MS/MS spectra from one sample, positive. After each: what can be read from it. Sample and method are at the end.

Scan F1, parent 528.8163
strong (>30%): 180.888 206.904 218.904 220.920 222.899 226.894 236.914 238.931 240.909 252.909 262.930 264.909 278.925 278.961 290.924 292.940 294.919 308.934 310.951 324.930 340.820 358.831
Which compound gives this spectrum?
Reads as inorganic or metal-containing ion. Elutes at 8.6 min.

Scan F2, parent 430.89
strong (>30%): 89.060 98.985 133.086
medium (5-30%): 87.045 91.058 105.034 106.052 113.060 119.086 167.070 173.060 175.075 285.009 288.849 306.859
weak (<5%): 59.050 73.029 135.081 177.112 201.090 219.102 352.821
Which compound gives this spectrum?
Small ions: 119.086 C9H11+, 113.060 C6H9O2+, 89.060 C4H9O2+, 87.045 C4H7O2+. Possible markers: 89.060 (polyethylene glycol unit). Formula: undetermined. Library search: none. Elutes at 8.5 min.

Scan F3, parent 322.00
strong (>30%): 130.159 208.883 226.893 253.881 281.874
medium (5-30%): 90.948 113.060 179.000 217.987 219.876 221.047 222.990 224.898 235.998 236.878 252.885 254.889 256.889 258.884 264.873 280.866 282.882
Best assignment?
Reads as inorganic or metal-containing ion. Elutes at 8.6 min.

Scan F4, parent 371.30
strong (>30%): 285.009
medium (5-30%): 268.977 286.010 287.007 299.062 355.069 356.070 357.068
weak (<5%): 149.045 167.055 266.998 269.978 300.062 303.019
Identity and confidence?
Reads as siloxane background ion. Elutes at 8.5 min.

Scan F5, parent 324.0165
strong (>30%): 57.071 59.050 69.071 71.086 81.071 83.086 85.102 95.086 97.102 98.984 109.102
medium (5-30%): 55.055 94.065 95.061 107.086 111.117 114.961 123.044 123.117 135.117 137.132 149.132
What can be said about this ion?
Small ions: 123.117 C9H15+, 111.117 C8H15+, 109.102 C8H13+, 107.086 C8H11+, 97.102 C7H13+, 95.086 C7H11+, 95.061 C5H7N2+, 94.065 C6H8N+, 85.102 C6H13+, 83.086 C6H11+, 81.071 C6H9+, 71.086 C5H11+, 69.071 C5H9+, 59.050 C3H7O+, 57.071 C4H9+, 55.055 C4H7+. Formula: undetermined. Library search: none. Elutes at 8.6 min.

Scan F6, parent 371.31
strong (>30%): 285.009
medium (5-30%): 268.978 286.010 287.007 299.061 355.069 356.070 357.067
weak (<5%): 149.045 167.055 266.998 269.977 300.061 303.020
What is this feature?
Reads as siloxane background ion. Elutes at 8.5 min.

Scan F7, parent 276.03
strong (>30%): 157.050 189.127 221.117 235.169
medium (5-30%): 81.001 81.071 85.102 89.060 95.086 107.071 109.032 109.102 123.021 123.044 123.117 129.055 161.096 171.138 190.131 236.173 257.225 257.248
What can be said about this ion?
Small ions: 123.044 C7H7O2+, 89.060 C4H9O2+. Possible markers: 89.060 (polyethylene glycol unit). Formula: undetermined. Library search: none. Elutes at 8.6 min.

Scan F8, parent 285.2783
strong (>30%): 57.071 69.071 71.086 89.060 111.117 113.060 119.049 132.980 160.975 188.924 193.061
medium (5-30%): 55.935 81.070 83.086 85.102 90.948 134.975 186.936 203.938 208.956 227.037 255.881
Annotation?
Small ions: 111.117 C8H15+, 89.060 C4H9O2+, 85.102 C6H13+, 83.086 C6H11+, 81.070 C6H9+, 71.086 C5H11+, 69.071 C5H9+, 57.071 C4H9+. Possible markers: 89.060 (polyethylene glycol unit). Formula: undetermined. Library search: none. Elutes at 8.5 min.

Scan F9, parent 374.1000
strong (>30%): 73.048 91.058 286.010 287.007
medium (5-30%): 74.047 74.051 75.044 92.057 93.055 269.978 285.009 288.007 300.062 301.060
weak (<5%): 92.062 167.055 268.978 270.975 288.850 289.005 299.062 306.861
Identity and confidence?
Reads as metal adduct ion. Elutes at 8.5 min.

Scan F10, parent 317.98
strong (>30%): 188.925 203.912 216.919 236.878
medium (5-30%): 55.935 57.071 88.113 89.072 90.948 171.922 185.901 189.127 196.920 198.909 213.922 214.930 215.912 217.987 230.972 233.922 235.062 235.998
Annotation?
Reads as inorganic or metal-containing ion. Elutes at 8.6 min.

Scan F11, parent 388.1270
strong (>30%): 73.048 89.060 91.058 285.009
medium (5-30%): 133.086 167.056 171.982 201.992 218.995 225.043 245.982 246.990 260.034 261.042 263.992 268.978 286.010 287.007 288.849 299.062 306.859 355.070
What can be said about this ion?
Reads as siloxane background ion. Elutes at 8.5 min.

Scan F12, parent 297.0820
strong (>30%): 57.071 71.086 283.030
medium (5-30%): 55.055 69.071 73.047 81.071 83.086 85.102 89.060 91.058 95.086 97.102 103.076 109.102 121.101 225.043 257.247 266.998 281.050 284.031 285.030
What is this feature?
Small ions: 103.076 C5H11O2+, 95.086 C7H11+, 89.060 C4H9O2+, 85.102 C6H13+, 83.086 C6H11+, 81.071 C6H9+, 71.086 C5H11+, 69.071 C5H9+. Formula: undetermined. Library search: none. Elutes at 8.6 min.

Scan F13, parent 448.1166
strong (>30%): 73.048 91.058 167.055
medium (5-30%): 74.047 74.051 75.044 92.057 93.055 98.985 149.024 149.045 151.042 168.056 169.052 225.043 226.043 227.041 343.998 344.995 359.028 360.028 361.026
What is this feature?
Small ions: 169.052 C9H5N4+, 149.045 C5H9O5+, 93.055 C3H9O3+, 75.044 C3H7O2+. Formula: undetermined. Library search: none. Elutes at 8.5 min.

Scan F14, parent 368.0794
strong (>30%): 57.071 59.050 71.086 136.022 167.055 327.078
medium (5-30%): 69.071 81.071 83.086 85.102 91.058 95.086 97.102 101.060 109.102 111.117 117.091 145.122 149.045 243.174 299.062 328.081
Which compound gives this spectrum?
Small ions: 117.091 C6H13O2+, 111.117 C8H15+, 109.102 C8H13+, 101.060 C5H9O2+, 97.102 C7H13+, 95.086 C7H11+, 85.102 C6H13+, 83.086 C6H11+, 81.071 C6H9+, 71.086 C5H11+, 69.071 C5H9+, 59.050 C3H7O+, 57.071 C4H9+. Formula: undetermined. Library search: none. Elutes at 8.6 min.

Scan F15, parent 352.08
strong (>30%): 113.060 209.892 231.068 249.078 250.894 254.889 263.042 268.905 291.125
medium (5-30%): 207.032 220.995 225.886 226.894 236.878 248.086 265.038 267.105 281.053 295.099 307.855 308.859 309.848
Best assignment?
Small ions: 113.060 C6H9O2+. Formula: undetermined. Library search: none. Elutes at 8.5 min.

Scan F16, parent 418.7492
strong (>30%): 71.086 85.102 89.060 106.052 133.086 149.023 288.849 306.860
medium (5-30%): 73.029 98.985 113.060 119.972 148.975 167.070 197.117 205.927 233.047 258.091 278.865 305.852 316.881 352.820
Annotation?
Small ions: 133.086 C6H13O3+, 113.060 C6H9O2+, 89.060 C4H9O2+, 85.102 C6H13+, 73.029 C3H5O2+, 71.086 C5H11+. Possible markers: 133.086 (polyethylene glycol unit), 89.060 (polyethylene glycol unit). Formula: undetermined. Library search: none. Elutes at 8.6 min.

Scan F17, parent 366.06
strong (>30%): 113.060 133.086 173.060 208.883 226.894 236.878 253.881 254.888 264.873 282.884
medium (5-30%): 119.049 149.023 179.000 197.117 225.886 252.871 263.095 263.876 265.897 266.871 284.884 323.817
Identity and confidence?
Reads as inorganic or metal-containing ion. Elutes at 8.6 min.

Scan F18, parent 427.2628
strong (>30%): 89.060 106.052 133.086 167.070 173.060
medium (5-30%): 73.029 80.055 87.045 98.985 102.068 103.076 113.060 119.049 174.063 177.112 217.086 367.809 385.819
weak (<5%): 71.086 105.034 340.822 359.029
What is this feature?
Small ions: 133.086 C6H13O3+, 113.060 C6H9O2+, 103.076 C5H11O2+, 89.060 C4H9O2+, 87.045 C4H7O2+, 73.029 C3H5O2+. Possible markers: 133.086 (polyethylene glycol unit), 89.060 (polyethylene glycol unit). Formula: undetermined. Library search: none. Elutes at 8.6 min.

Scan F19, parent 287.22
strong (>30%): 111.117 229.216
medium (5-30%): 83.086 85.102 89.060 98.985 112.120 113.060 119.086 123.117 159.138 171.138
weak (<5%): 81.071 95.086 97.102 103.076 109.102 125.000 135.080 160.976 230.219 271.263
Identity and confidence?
Small ions: 123.117 C9H15+, 113.060 C6H9O2+, 85.102 C6H13+, 83.086 C6H11+. Formula: undetermined. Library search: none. Elutes at 8.6 min.

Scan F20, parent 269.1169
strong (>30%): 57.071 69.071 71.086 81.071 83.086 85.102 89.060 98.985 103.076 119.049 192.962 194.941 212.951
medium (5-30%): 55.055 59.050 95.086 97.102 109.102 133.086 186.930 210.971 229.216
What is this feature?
Small ions: 133.086 C6H13O3+, 109.102 C8H13+, 103.076 C5H11O2+, 97.102 C7H13+, 95.086 C7H11+, 89.060 C4H9O2+, 85.102 C6H13+, 83.086 C6H11+, 81.071 C6H9+, 71.086 C5H11+, 69.071 C5H9+, 59.050 C3H7O+, 57.071 C4H9+. Possible markers: 133.086 (polyethylene glycol unit), 89.060 (polyethylene glycol unit). Formula: undetermined. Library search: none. Elutes at 8.6 min.

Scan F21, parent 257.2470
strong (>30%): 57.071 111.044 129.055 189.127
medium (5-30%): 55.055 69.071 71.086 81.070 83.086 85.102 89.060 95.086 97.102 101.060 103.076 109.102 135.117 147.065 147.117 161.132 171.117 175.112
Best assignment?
Small ions: 103.076 C5H11O2+, 101.060 C5H9O2+, 97.102 C7H13+, 89.060 C4H9O2+, 85.102 C6H13+, 83.086 C6H11+, 71.086 C5H11+, 69.071 C5H9+, 57.071 C4H9+, 55.055 C4H7+. Formula: undetermined. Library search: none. Elutes at 8.6 min.

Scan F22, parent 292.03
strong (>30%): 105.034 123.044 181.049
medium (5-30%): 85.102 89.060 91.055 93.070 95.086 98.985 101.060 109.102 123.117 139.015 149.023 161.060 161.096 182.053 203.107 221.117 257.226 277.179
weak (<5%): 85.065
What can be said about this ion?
Small ions: 91.055 C7H7+, 89.060 C4H9O2+, 85.102 C6H13+. Formula: undetermined. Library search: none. Elutes at 8.6 min.

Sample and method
Organism or sample type: Theonella swinhoei
Mass spectrometer: Q Exactive
Preparation in this study: Sponge extracts analysed by LC-MS on a Q Exactive; extraction phases and collision energy settings varied between runs.
Title: Theonella swinhoei (white chemotype)
